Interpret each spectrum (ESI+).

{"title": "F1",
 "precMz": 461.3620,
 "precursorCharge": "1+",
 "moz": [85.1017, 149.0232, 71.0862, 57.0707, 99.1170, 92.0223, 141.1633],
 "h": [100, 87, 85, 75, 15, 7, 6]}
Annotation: [M+H]+ of C29H48O4; a weak lead is CC(C)CCCCCCCCOC(=O)c1ccccc1C(=O)OCCCCCCCC(C)C or something close to it. Class: Benzene and substituted derivatives. Eluted at 18.8 min.
Ranked candidates for C29H48O4 [M+H]+: CC(C)CCCCCCCCOC(=O)c1ccccc1C(=O)OCCCCCCCC(C)C: 16%; 1-O-decyl 2-O-undecyl benzene-1,2-dicarboxylate, CCCCCCCCCCCOC(=O)c1ccccc1C(=O)OCCCCCCCCCC: 8%; CC(C)CCCCCCCCCCOC(=O)c1ccccc1C(=O)OCCCCCC(C)C: 5%; 1-O-decyl 2-O-(9-methyldecyl) benzene-1,2-dicarboxylate, CCCCCCCCCCOC(=O)c1ccccc1C(=O)OCCCCCCCCC(C)C: 4%; 2-O-(8-methylnonyl) 1-O-undecyl benzene-1,2-dicarboxylate, CCCCCCCCCCCOC(=O)c1ccccc1C(=O)OCCCCCCCC(C)C: 3%; not listed: 64%
Peak assignments: 149.0232 C8H5O3+; 141.1633 C10H21+; 99.1170 C7H15+; 85.1017 C6H13+; 71.0862 C5H11+; 57.0707 C4H9+

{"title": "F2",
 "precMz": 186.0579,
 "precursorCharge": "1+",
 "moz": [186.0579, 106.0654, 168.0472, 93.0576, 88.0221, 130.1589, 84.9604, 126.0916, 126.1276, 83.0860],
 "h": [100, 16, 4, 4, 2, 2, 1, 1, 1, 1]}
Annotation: Best ion formula, uncertain: C8H12NO2S+. Eluted at 18.8 min.
Peak assignments: 186.0579 C8H12NO2S+ precursor; 126.0916 C7H12NO+ (COS lost); 106.0654 C7H8N+ (CH4O2S lost); 93.0576 C6H7N+•; 88.0221 C3H6NS+ (C5H6O2 lost); 83.0860 C6H11+

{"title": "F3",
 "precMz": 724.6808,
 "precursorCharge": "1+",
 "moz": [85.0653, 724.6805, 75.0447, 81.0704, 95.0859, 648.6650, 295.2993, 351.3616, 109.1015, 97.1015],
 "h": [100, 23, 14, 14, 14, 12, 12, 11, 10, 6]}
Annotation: Best ion formula, uncertain: C45H90NO5+. Eluted at 18.8 min.
Peak assignments: 724.6805 C45H90NO5+ precursor; 648.6650 C43H86NO2+ (C2H4O3 lost); 109.1015 C8H13+; 97.1015 C7H13+; 95.0859 C7H11+; 85.0653 C5H9O+; 81.0704 C6H9+; 75.0447 C3H7O2+

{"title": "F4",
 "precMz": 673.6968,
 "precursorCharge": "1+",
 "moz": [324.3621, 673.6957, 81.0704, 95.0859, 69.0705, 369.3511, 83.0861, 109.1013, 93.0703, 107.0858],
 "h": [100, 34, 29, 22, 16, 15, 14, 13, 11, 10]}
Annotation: Fragments with one fitting formula: 109.1013 C8H13+, 107.0858 C8H11+, 95.0859 C7H11+, 93.0703 C7H9+, 83.0861 C6H11+, 81.0704 C6H9+, 69.0705 C5H9+. Eluted at 18.8 min.

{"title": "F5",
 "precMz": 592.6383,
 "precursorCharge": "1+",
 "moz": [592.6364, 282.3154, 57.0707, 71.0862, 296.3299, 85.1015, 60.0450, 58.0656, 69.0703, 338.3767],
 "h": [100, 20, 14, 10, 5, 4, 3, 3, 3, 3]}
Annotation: Fragments with one fitting formula: 85.1015 C6H13+, 71.0862 C5H11+, 69.0703 C5H9+, 60.0450 C2H6NO+, 58.0656 C3H8N+. Eluted at 18.8 min.

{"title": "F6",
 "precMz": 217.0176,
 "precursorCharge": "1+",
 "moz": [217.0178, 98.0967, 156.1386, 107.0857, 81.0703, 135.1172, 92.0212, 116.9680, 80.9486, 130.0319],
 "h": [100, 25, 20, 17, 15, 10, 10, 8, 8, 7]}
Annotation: Likely inorganic or metal-containing ion. This scan alone may not settle the call. Eluted at 18.8 min.

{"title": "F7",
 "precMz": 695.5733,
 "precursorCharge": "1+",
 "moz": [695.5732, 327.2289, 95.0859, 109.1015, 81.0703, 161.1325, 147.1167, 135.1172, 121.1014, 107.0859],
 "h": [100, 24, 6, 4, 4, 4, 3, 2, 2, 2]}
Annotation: Best ion formula, uncertain: C47H76NaO2+. Eluted at 18.8 min.

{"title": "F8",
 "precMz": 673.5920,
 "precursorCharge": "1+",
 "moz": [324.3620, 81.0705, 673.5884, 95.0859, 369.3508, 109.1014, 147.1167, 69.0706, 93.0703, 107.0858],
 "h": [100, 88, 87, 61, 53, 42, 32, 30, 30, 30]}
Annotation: Fragments with one fitting formula: 109.1014 C8H13+, 107.0858 C8H11+, 95.0859 C7H11+, 93.0703 C7H9+, 81.0705 C6H9+, 69.0706 C5H9+. Eluted at 18.8 min.

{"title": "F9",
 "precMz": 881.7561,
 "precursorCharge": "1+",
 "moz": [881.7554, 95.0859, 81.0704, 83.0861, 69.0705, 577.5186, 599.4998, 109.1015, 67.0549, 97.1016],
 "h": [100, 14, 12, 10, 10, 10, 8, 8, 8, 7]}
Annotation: Ion C55H102NaO6+, likely [M+Na]+ of C55H102O6; structure open. Eluted at 18.9 min.
Peak assignments: 881.7554 C55H102NaO6+ precursor; 577.5186 C35H70NaO4+; 109.1015 C8H13+; 97.1016 C7H13+; 95.0859 C7H11+; 83.0861 C6H11+; 81.0704 C6H9+; 69.0705 C5H9+; 67.0549 C5H7+

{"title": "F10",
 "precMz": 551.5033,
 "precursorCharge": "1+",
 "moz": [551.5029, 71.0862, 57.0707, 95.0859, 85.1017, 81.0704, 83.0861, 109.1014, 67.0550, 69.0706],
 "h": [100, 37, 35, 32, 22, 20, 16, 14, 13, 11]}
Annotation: Best ion formula, uncertain: C35H67O4+. Eluted at 18.9 min.
Peak assignments: 551.5029 C35H67O4+ precursor; 109.1014 C8H13+; 95.0859 C7H11+; 85.1017 C6H13+; 83.0861 C6H11+; 81.0704 C6H9+; 71.0862 C5H11+; 69.0706 C5H9+; 67.0550 C5H7+; 57.0707 C4H9+

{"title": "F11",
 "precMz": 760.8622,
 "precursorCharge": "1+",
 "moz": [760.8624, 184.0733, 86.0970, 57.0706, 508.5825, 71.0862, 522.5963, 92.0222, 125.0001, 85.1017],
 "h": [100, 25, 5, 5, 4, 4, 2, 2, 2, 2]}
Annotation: Fragments with one fitting formula: 86.0970 C5H12N+, 85.1017 C6H13+, 71.0862 C5H11+. Eluted at 18.9 min.

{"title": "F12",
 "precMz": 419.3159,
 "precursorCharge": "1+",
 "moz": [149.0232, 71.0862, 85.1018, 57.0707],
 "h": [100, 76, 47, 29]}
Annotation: Ion C26H43O4+, likely [M+H]+ of C26H42O4; structure open. Eluted at 18.9 min.
Ranked candidates for C26H42O4 [M+H]+: Diisononyl phthalate, CC(C)CCCCCCOC(=O)c1ccccc1C(=O)OCCCCCCC(C)C: 30%; Bis(3,5,5-trimethylhexyl) phthalate, CC(CCOC(=O)c1ccccc1C(=O)OCCC(C)CC(C)(C)C)CC(C)(C)C: 5%; bis(2,4-dimethylheptyl) benzene-1,2-dicarboxylate, CCCC(C)CC(C)COC(=O)c1ccccc1C(=O)OCC(C)CC(C)CCC: 3%; not listed: 62%
Peak assignments: 149.0232 C8H5O3+; 85.1018 C6H13+; 71.0862 C5H11+; 57.0707 C4H9+

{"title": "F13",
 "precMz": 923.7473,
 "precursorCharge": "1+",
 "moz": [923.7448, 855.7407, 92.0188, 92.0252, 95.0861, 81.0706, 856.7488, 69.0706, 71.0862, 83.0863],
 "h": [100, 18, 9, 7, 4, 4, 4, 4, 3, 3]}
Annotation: Composition C57H104KO6+; not identified further. This ion alone may not settle the call. Eluted at 18.9 min.

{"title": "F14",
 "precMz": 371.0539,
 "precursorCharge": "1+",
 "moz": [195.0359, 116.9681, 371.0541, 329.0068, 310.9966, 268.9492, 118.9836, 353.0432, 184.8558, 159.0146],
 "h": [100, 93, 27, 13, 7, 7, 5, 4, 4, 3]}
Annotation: Likely metal adduct ion. Eluted at 18.9 min.

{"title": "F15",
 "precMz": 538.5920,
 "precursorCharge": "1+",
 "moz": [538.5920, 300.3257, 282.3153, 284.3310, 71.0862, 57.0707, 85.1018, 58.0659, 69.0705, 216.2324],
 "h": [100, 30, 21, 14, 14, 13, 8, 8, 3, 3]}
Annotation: Ion C36H76NO+, likely [M]+ of C36H76NO; structure open. Eluted at 19.0 min.
Ranked candidates for C36H76NO [M]+: CCCCCCCCCCCCCCCCC[N+](C)(C)CC(O)CCCCCCCCCCCCCCC (in silico): 13%; not listed: 87%
Peak assignments: 538.5920 C36H76NO+ precursor; 284.3310 C19H42N+; 216.2324 C13H30NO+; 85.1018 C6H13+; 71.0862 C5H11+; 69.0705 C5H9+; 58.0659 C3H8N+; 57.0707 C4H9+

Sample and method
Source: Homo sapiens
MS platform: Q-Exactive MS
Study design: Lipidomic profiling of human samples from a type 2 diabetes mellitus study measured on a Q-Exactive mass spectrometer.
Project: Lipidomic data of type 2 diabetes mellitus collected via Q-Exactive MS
Keywords: metabolomics
